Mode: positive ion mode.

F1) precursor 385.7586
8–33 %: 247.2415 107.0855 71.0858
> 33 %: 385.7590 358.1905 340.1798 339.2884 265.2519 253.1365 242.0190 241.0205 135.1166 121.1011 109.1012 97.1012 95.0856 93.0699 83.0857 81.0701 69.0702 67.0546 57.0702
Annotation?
Small ions: 135.1166 C10H15+, 121.1011 C9H13+, 109.1012 C8H13+, 107.0855 C8H11+, 97.1012 C7H13+, 95.0856 C7H11+, 93.0699 C7H9+, 83.0857 C6H11+, 81.0701 C6H9+, 71.0858 C5H11+, 69.0702 C5H9+, 67.0546 C5H7+, 57.0702 C4H9+. Energy setting: 28.

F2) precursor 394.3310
8–33 %: 394.3340 [C24H44NO3+ (precursor)] 348.3263 [C23H42NO+ (loss of CH2O2)]
> 33 %: 132.1017 [C6H14NO2+] 86.0966 [C5H12N+]
What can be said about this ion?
A weak lead: FA 18:2 amide of leucine, C24H43NO3, [M+H]+. (p = 0.65). Energy setting: 28.

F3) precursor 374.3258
8–33 %: 135.1165 [C10H15+] 109.1011 [C8H13+] 97.1012 [C7H13+] 69.0703 [C5H9+]
> 33 %: 357.2983 339.2888 [C21H39O3+ (loss of H2O + NH3)] 265.2518 [C18H33O+ (loss of C3H11NO3)] 247.2413 [C18H31+ (loss of C3H13NO4)] 121.1009 [C9H13+] 95.0856 [C7H11+] 83.0857 [C6H11+] 81.0701 [C6H9+]
What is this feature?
A weak lead: MG 18:1, C21H40O4, [M+NH4]+. (p = 0.53). Energy setting: 28.

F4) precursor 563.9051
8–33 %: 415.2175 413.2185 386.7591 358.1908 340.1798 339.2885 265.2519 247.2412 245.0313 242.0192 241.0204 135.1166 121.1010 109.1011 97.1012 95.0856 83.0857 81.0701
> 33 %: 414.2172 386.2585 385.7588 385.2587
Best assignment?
Small ions: 135.1166 C10H15+, 121.1010 C9H13+, 109.1011 C8H13+, 97.1012 C7H13+, 95.0856 C7H11+, 83.0857 C6H11+, 81.0701 C6H9+. Energy setting: 28.

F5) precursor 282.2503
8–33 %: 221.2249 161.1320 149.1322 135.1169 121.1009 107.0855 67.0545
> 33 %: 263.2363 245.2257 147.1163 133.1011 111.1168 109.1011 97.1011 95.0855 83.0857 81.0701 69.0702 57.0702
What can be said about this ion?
Small ions: 81.0701 C6H9+, 69.0702 C5H9+, 67.0545 C5H7+, 57.0702 C4H9+. Energy setting: 28.

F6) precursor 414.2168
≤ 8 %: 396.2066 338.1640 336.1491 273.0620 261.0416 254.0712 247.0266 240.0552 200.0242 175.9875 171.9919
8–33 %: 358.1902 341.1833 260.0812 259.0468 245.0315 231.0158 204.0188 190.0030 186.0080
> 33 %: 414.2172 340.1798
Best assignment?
Unknown. Energy setting: 28.

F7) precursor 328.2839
> 33 %: 311.2577 [C19H35O3+ (loss of NH3)] 279.2311 [C18H31O2+ (loss of CH7NO)] 161.1325 [C12H17+ (loss of C7H21NO3)] 147.1165 [C11H15+ (loss of C8H23NO3)] 135.1166 [C10H15+ (loss of C9H23NO3)] 133.1009 [C10H13+ (loss of C9H25NO3)] 123.1169 [C9H15+] 121.1012 [C9H13+] 109.1011 [C8H13+] 107.0857 [C8H11+] 95.0856 [C7H11+] 81.0700 [C6H9+] 69.0702 [C5H9+] 67.0545 [C5H7+]
What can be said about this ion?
A weak lead: FA 18:2;O methyl ester, C19H34O3, [M+NH4]+. (p = 0.55). Energy setting: 28.

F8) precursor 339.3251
8–33 %: 247.2416 149.1324 [C11H17+ (loss of C11H26O2)] 111.1169 [C8H15+] 107.0856 [C8H11+] 93.0700 [C7H9+] 85.1014 [C6H13+] 71.0858 [C5H11+] 57.0339 [C3H5O+] 55.0546 [C4H7+]
> 33 %: 265.2517 [C18H33O+ (loss of C4H10O)] 135.1167 [C10H15+] 121.1011 [C9H13+] 109.1012 [C8H13+] 97.1013 [C7H13+] 95.0856 [C7H11+] 83.0857 [C6H11+] 81.0701 [C6H9+] 69.0702 [C5H9+] 67.0546 [C5H7+] 57.0703 [C4H9+]
Which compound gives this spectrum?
Tentatively 8-hydroxydocosanoic acid, CCCCCCCCCCCCCCC(O)CCCCCCC(=O)O or a related isomer (C22H44O3, [M+H-H2O]+). Likely class: Fatty Acyls. (p = 0.51). Energy setting: 28.

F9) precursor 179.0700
8–33 %: 162.0626 133.0646 [C9H9O+ (loss of CH2O2)] 119.0489 [C8H7O+ (loss of C2H4O2)] 58.0655
> 33 %: 161.0594 [C10H9O2+ (loss of H2O)]
What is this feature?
Tentatively 4-Methoxycinnamic acid, COc1ccc(C=CC(=O)O)cc1 or a related isomer (C10H10O3, [M+H]+). Likely class: Cinnamic acids and derivatives. (p = 0.60). Energy setting: 28.
Chance of each structure for C10H10O3 [M+H]+: 36% 4-Methoxycinnamic acid, COc1ccc(C=CC(=O)O)cc1 | 64% other

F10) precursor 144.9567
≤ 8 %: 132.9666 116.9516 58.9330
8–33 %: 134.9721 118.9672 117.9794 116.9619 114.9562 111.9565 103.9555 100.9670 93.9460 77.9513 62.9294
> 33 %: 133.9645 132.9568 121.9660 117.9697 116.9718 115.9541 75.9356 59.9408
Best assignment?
Likely inorganic or metal-containing ion. (p = 0.80). Energy setting: 28.

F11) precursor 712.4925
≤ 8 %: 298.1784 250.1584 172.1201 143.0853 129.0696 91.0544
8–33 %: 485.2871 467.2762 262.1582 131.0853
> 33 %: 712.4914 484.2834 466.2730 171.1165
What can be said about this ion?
Small ions: 171.1165 C13H15+, 131.0853 C10H11+. Energy setting: 28.

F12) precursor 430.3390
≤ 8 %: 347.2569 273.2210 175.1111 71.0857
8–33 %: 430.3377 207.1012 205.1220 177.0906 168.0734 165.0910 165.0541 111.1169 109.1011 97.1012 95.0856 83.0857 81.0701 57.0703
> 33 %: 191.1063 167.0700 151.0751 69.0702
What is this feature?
Ion C28H45O3+, likely [M+H]+ of C28H44O3; structure open. Likely class: Steroids and steroid derivatives. The selected precursor is its M+1 isotope peak. (p = 0.91). Energy setting: 28.

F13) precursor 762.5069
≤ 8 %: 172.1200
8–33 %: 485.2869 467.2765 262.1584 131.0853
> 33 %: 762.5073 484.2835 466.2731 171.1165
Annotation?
Small ions: 171.1165 C13H15+, 131.0853 C10H11+. Energy setting: 28.

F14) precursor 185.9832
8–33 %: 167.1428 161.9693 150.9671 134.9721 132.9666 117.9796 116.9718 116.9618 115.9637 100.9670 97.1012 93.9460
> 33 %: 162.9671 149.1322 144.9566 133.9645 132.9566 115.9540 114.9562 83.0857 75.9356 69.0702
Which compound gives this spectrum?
Likely inorganic or metal-containing ion. (p = 0.80). Energy setting: 28.

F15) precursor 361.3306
> 33 %: 85.1014 [C6H13+] 71.0858 [C5H11+] 59.0495 [C3H7O+] 57.0702 [C4H9+]
Annotation?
Tentatively 1-[1-(1-dodecoxypropan-2-yloxy)propan-2-yloxy]propan-2-ol, CCCCCCCCCCCCOCC(C)OCC(C)OCC(C)O or a related isomer (C21H44O4, [M+H]+). Likely class: Organooxygen compounds. (p = 0.53). Energy setting: 28.
Chance of each structure for C21H44O4 [M+H]+: 53% 1-[1-(1-dodecoxypropan-2-yloxy)propan-2-yloxy]propan-2-ol, CCCCCCCCCCCCOCC(C)OCC(C)OCC(C)O | 8% 2-[2-(2-dodecoxypropoxy)propoxy]propan-1-ol, CCCCCCCCCCCCOC(C)COC(C)COC(C)CO | 39% other
